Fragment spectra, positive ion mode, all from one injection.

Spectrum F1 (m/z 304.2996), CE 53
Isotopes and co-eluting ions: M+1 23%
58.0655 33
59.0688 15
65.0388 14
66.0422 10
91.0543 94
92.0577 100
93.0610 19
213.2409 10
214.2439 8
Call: Composition C21H38N+; not identified further. Some main peaks are unassigned, so the spectrum may be mixed. Eluted at 3.1 min.

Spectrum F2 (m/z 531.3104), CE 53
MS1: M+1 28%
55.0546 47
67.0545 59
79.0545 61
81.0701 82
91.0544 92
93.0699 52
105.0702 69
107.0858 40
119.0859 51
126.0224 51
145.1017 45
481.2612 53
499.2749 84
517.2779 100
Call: Ion formula probably C26H47N2O7S+. Another ion of the same compound would help confirm this. Estimated probability 0.60. Eluted at 4.6 min.
Assigned peaks: 145.1017: C11H13+; 126.0224: C2H8NO3S+; 119.0859: C9H11+; 107.0858: C8H11+; 105.0702: C8H9+; 93.0699: C7H9+; 91.0544: C7H7+; 81.0701: C6H9+; 79.0545: C6H7+; 67.0545: C5H7+; 55.0546: C4H7+

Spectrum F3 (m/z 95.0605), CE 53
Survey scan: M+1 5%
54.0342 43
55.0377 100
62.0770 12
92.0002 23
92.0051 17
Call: Composition C5H7N2+; not identified further. This scan alone may not settle the call. Some main peaks are unassigned, so the spectrum may be mixed. Eluted at 4.2 min.

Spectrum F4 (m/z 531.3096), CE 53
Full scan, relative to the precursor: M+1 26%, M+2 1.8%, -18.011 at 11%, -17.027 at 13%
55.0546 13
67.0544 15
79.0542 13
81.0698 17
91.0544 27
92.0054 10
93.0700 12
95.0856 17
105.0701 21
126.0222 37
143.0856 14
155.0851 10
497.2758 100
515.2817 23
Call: Ion formula probably C26H47N2O7S+. Another ion of the same compound would help confirm this. Estimated probability 0.70. Eluted at 2.9 min.
Assigned peaks: 155.0851: C12H11+; 143.0856: C11H11+; 126.0222: C2H8NO3S+; 105.0701: C8H9+; 95.0856: C7H11+; 93.0700: C7H9+; 91.0544: C7H7+; 81.0698: C6H9+; 79.0542: C6H7+; 67.0544: C5H7+; 55.0546: C4H7+

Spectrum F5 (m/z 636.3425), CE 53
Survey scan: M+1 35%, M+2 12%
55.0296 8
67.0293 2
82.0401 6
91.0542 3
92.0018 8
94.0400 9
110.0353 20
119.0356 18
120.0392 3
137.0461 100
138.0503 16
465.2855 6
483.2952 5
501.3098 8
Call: By mass alone: 137.0461 C5H5N4O+, 119.0356 C5H3N4+, 110.0353 C4H4N3O+, 94.0400 C4H4N3+, 82.0401 C3H4N3+, 55.0296 C2H3N2+. Eluted at 4.5 min.

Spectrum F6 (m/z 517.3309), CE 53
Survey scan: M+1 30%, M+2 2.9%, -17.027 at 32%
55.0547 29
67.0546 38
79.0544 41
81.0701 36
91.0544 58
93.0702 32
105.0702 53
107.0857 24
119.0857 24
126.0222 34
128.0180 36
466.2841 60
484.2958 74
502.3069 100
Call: Likely formula C26H45NO6S ([M+NH4]+, ion C26H49N2O6S+). Estimated probability 0.74. Eluted at 4.1 min.
Structure candidates for C26H45NO6S [M+NH4]+, most likely first: Taurodeoxycholic acid, CC(CCC(=O)NCCS(=O)(=O)O)C1CCC2C3CCC4CC(O)CCC4(C)C3CC(O)C12C: 0.11; something else: 0.89
Assigned peaks: 502.3069: C25H46N2O6S+•; 484.2958: C25H44N2O5S+•; 126.0222: C2H8NO3S+; 119.0857: C9H11+; 107.0857: C8H11+; 105.0702: C8H9+; 93.0702: C7H9+; 91.0544: C7H7+; 81.0701: C6H9+; 79.0544: C6H7+; 67.0546: C5H7+; 55.0547: C4H7+

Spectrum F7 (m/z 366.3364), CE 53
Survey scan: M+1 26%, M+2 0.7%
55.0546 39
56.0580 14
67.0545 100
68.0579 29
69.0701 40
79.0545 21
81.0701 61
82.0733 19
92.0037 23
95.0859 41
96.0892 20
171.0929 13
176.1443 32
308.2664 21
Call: Ion formula probably C23H44NO2+. Estimated probability 0.51. Eluted at 3.4 min.
Assigned peaks: 176.1443: C12H18N+; 95.0859: C7H11+; 81.0701: C6H9+; 79.0545: C6H7+; 69.0701: C5H9+; 67.0545: C5H7+; 55.0546: C4H7+

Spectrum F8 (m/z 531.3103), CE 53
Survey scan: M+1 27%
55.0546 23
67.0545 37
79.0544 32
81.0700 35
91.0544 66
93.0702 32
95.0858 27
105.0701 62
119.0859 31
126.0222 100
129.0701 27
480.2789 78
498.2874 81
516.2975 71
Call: By mass alone: 129.0701 C10H9+, 119.0859 C9H11+, 105.0701 C8H9+, 95.0858 C7H11+, 93.0702 C7H9+, 91.0544 C7H7+, 81.0700 C6H9+, 79.0544 C6H7+, 67.0545 C5H7+, 55.0546 C4H7+. Eluted at 4.7 min.

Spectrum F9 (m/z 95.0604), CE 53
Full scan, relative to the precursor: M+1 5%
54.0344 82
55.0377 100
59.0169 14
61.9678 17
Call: Ion formula probably C5H7N2+. Possibly formed in the source. Some main peaks are unassigned, so the spectrum may be mixed. Eluted at 3.8 min.

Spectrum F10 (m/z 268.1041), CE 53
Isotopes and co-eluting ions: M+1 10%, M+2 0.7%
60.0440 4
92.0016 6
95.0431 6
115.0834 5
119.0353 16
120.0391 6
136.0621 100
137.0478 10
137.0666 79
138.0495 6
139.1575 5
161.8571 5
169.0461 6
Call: [M+H]+ of C10H13N5O4; best candidate, uncertain: Adenosine, Nc1ncnc2c1ncn2C1OC(CO)C(O)C1O. Estimated probability 0.61. Eluted at 4.3 min.
Structure candidates for C10H13N5O4 [M+H]+, most likely first: Adenosine, Nc1ncnc2c1ncn2C1OC(CO)C(O)C1O: 0.61; Nc1ncnc2c1ncn2C(CO)OC(C=O)CO: 0.09; something else: 0.30
Assigned peaks: 137.0478: C7H7NO2+•; 136.0621: C5H6N5+; 119.0353: C5H3N4+; 60.0440: C2H6NO+

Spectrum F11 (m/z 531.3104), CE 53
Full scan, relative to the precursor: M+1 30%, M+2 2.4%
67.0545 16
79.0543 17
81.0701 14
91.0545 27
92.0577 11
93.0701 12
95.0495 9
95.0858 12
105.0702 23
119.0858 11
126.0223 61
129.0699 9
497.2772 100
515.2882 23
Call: By mass alone: 129.0699 C10H9+, 119.0858 C9H11+, 105.0702 C8H9+, 95.0858 C7H11+, 95.0495 C6H7O+, 93.0701 C7H9+, 91.0545 C7H7+, 81.0701 C6H9+, 79.0543 C6H7+, 67.0545 C5H7+. Eluted at 4.5 min.

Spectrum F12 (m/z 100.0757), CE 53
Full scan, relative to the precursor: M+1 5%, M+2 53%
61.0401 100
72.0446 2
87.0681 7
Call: Ion formula probably C5H10NO+. Some main peaks are unassigned, so the spectrum may be mixed. Eluted at 4.4 min.

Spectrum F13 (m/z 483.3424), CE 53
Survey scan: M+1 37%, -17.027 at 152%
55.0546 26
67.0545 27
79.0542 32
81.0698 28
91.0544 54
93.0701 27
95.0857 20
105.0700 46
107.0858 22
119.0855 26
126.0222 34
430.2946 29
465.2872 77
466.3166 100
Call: Likely glycocholic acid, CC(CCC(=O)NCC(=O)O)C1CCC2C3C(O)CC4CC(O)CCC4(C)C3CC(O)C12C or a close isomer (C26H43NO6, [M+NH4]+). Estimated probability 0.79. Eluted at 3.0 min.
Structure candidates for C26H43NO6 [M+NH4]+, most likely first: glycocholic acid, CC(CCC(=O)NCC(=O)O)C1CCC2C3C(O)CC4CC(O)CCC4(C)C3CC(O)C12C: 0.15; CC(CCC(=O)O)C1CCC2C3C(O)CC4CC(NCC(=O)O)CCC4(C)C3CC(O)C12C: 0.15; glycohyocholic acid, CC(CCC(=O)NCC(=O)O)C1CCC2C3C(O)C(O)C4CC(O)CCC4(C)C3CCC12C: 0.03; something else: 0.67
Assigned peaks: 466.3166: C26H44NO6+ loss of NH3; 430.2946: C26H40NO4+ loss of 2 H2O + NH3; 119.0855: C9H11+; 107.0858: C8H11+; 105.0700: C8H9+; 95.0857: C7H11+; 93.0701: C7H9+; 91.0544: C7H7+; 81.0698: C6H9+; 79.0542: C6H7+; 67.0545: C5H7+; 55.0546: C4H7+

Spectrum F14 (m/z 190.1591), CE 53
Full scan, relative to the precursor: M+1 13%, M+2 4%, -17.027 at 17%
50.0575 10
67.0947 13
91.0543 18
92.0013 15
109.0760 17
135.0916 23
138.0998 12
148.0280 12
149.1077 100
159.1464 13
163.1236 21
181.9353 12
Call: Composition C13H20N+; not identified further. This scan alone may not settle the call. Some main peaks are unassigned, so the spectrum may be mixed. Eluted at 4.1 min.

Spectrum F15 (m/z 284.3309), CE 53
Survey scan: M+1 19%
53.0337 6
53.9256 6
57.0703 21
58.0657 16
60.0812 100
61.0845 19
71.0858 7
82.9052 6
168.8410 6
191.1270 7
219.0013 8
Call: Likely cetrimonium, CCCCCCCCCCCCCCCC[N+](C)(C)C or a close isomer (C19H42N, [M]+). Class: Organonitrogen compounds. Estimated probability 0.76. Eluted at 3.3 min.
Structure candidates for C19H42N [M]+, most likely first: cetrimonium, CCCCCCCCCCCCCCCC[N+](C)(C)C: 0.76; something else: 0.24
Assigned peaks: 71.0858: C5H11+; 60.0812: C3H10N+; 58.0657: C3H8N+; 57.0703: C4H9+

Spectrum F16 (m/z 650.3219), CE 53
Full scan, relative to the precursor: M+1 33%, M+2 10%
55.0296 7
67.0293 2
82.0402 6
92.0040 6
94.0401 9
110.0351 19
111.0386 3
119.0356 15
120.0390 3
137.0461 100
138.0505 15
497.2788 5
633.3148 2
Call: Ranked ion formulas (unconfirmed): C31H48N5O8S+ (74% of fragment height). By mass alone: 137.0461 C5H5N4O+, 119.0356 C5H3N4+, 110.0351 C4H4N3O+, 94.0401 C4H4N3+, 82.0402 C3H4N3+, 55.0296 C2H3N2+. Eluted at 4.5 min.

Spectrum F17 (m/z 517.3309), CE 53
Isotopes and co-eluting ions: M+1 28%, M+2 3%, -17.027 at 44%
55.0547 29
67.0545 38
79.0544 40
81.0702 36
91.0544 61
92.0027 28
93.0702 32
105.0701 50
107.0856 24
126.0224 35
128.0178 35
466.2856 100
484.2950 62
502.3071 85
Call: Likely formula C26H45NO6S ([M+NH4]+, ion C26H49N2O6S+). Estimated probability 0.73. Eluted at 3.7 min.
Structure candidates for C26H45NO6S [M+NH4]+, most likely first: Taurodeoxycholic acid, CC(CCC(=O)NCCS(=O)(=O)O)C1CCC2C3CCC4CC(O)CCC4(C)C3CC(O)C12C: 0.11; something else: 0.89
Assigned peaks: 502.3071: C25H46N2O6S+•; 466.2856: C25H42N2O4S+•; 126.0224: C2H8NO3S+; 107.0856: C8H11+; 105.0701: C8H9+; 93.0702: C7H9+; 91.0544: C7H7+; 81.0702: C6H9+; 79.0544: C6H7+; 67.0545: C5H7+; 55.0547: C4H7+

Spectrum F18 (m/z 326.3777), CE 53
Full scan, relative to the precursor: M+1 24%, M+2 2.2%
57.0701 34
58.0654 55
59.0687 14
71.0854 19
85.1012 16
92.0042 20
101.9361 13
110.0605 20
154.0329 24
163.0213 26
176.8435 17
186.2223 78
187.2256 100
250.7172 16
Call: Composition C22H48N+; not identified further. Some main peaks are unassigned, so the spectrum may be mixed. Eluted at 3.0 min.

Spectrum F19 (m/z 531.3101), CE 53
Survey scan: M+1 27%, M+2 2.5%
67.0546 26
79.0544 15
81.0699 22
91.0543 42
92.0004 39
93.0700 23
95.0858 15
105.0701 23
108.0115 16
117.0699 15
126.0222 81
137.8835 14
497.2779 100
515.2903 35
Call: Ion formula probably C26H47N2O7S+. Another ion of the same compound would help confirm this. Estimated probability 0.70. Eluted at 4.1 min.
Assigned peaks: 515.2903: C26H45NO7S+•; 126.0222: C2H8NO3S+; 117.0699: C9H9+; 108.0115: C2H6NO2S+; 105.0701: C8H9+; 95.0858: C7H11+; 93.0700: C7H9+; 92.0004: C4N2O+•; 91.0543: C7H7+; 81.0699: C6H9+; 79.0544: C6H7+; 67.0546: C5H7+

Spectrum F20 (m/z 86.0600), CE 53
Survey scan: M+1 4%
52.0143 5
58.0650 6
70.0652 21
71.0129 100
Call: Ion formula probably C4H8NO+. This scan alone may not settle the call. Some main peaks are unassigned, so the spectrum may be mixed. Eluted at 3.0 min.

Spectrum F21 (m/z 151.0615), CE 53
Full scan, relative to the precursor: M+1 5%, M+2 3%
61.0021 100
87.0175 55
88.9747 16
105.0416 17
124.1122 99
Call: Composition C6H7N4O+; not identified further. This scan alone may not settle the call. Some main peaks are unassigned, so the spectrum may be mixed. Eluted at 3.7 min.

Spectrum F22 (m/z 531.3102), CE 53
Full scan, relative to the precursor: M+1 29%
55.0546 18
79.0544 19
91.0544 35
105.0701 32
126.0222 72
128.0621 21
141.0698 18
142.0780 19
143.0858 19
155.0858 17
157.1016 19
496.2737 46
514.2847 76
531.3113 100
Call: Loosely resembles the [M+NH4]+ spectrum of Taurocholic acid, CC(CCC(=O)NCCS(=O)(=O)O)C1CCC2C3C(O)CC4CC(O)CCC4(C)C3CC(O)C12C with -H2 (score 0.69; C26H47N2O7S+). Ranked ion formulas (unconfirmed): C26H47N2O7S+ (100% of fragment height). If right, neutral C26H43NO7S, [M+NH4]+. If C26H47N2O7S+: fragments: 514.2847 C26H44NO7S+, 496.2737 C26H42NO6S+, 157.1016 C12H13+, 155.0858 C12H11+, 143.0858 C11H11+, 141.0698 C11H9+, 126.0222 C2H8NO3S+, 105.0701 C8H9+, 91.0544 C7H7+, 79.0544 C6H7+, 55.0546 C4H7+. Neutral losses: NH3 to 514.2847, H2O + NH3 to 496.2737. Eluted at 4.8 min.

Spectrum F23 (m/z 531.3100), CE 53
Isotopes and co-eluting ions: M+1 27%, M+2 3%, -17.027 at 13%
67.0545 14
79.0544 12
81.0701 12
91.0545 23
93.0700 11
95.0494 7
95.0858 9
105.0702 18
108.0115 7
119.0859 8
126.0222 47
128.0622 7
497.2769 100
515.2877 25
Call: By mass alone: 119.0859 C9H11+, 105.0702 C8H9+, 95.0858 C7H11+, 95.0494 C6H7O+, 93.0700 C7H9+, 91.0545 C7H7+, 81.0701 C6H9+, 79.0544 C6H7+, 67.0545 C5H7+. Eluted at 3.3 min.

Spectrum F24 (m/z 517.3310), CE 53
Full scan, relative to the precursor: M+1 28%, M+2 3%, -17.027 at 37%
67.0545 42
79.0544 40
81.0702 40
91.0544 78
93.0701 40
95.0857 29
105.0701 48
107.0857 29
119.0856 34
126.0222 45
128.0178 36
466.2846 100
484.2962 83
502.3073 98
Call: Ion formula probably C26H49N2O6S+. Estimated probability 0.88. Eluted at 3.8 min.
Assigned peaks: 502.3073: C25H46N2O6S+•; 484.2962: C25H44N2O5S+•; 126.0222: C2H8NO3S+; 119.0856: C9H11+; 107.0857: C8H11+; 105.0701: C8H9+; 95.0857: C7H11+; 93.0701: C7H9+; 91.0544: C7H7+; 81.0702: C6H9+; 79.0544: C6H7+; 67.0545: C5H7+

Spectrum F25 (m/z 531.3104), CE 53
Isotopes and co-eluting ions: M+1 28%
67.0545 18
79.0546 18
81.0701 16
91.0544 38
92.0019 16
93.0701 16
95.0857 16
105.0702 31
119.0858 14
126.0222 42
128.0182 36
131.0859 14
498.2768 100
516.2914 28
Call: Ion formula probably C26H47N2O7S+. Another ion of the same compound would help confirm this. Estimated probability 0.61. Eluted at 4.5 min.
Assigned peaks: 498.2768: C25H42N2O6S+•; 131.0859: C10H11+; 128.0182: CH6NO6+; 126.0222: C2H8NO3S+; 119.0858: C9H11+; 105.0702: C8H9+; 95.0857: C7H11+; 93.0701: C7H9+; 91.0544: C7H7+; 81.0701: C6H9+; 79.0546: C6H7+; 67.0545: C5H7+

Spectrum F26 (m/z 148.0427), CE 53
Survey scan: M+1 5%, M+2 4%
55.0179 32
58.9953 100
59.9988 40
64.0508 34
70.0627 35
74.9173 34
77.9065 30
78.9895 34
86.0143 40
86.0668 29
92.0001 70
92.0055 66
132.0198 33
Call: Ion formula probably C5H10NO2S+. Some main peaks are unassigned, so the spectrum may be mixed. Eluted at 3.8 min.

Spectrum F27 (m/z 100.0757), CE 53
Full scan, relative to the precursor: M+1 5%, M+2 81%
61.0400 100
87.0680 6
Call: Ion formula probably C5H10NO+. Some main peaks are unassigned, so the spectrum may be mixed. Eluted at 4.0 min.

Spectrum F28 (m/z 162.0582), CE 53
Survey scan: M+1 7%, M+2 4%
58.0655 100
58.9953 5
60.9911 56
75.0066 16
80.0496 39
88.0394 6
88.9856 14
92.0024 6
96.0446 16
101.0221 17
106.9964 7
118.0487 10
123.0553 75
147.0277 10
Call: Ion formula probably C6H12NO2S+. Some main peaks are unassigned, so the spectrum may be mixed. Eluted at 2.9 min.

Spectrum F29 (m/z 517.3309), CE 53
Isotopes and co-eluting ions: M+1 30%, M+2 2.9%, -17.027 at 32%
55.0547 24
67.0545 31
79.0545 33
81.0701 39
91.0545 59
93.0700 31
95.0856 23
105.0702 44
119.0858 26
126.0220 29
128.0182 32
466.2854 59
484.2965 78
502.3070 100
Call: Likely formula C26H45NO6S ([M+NH4]+, ion C26H49N2O6S+). Estimated probability 0.74. Eluted at 4.1 min.
Structure candidates for C26H45NO6S [M+NH4]+, most likely first: Taurodeoxycholic acid, CC(CCC(=O)NCCS(=O)(=O)O)C1CCC2C3CCC4CC(O)CCC4(C)C3CC(O)C12C: 0.11; something else: 0.89
Assigned peaks: 502.3070: C25H46N2O6S+•; 484.2965: C25H44N2O5S+•; 466.2854: C25H42N2O4S+•; 128.0182: CH6NO6+; 126.0220: C2H8NO3S+; 119.0858: C9H11+; 105.0702: C8H9+; 95.0856: C7H11+; 93.0700: C7H9+; 91.0545: C7H7+; 81.0701: C6H9+; 79.0545: C6H7+; 67.0545: C5H7+; 55.0547: C4H7+

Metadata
Species: Mus musculus
Mass spectrometer: Thermo Q Exactive Orbitrap
Preparation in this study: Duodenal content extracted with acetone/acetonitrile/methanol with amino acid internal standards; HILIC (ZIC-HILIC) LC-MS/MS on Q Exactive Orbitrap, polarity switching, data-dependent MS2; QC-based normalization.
Sample: material: duodenum intestinal content; chromatography: HILIC; Merck SeQuant ZIC-HILIC (150 x 2.1 mm, 5 µm)
Title: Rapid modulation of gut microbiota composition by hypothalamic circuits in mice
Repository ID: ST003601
